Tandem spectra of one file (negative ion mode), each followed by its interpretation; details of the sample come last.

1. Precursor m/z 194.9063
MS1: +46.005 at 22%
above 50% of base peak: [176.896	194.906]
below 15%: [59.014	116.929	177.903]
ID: Reads as inorganic or metal-containing ion. Eluted at 359 s. Collision energy 40.

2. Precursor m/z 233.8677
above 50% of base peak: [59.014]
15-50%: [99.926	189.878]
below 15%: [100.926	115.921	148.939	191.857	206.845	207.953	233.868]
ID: Reads as inorganic or metal-containing ion. Eluted at 359 s. Collision energy 40.

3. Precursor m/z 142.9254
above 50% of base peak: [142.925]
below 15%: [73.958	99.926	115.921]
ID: Ion formula probably C3BrN2-. A better scan would help confirm this. Eluted at 360 s. Collision energy 40.

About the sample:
Organism: Mus musculus
Mass spectrometer: Thermo Q Exactive HF hybrid Orbitrap
Material: anterior cingulate cortex
Genotype: Shank3b knockout
Run details: sample source: Anterior Cingulate Cortex; chromatography: Reversed phase; Thermo Hypersil GOLD aQ (100 x 2.1mm,1.9um); treatment: KO
Study: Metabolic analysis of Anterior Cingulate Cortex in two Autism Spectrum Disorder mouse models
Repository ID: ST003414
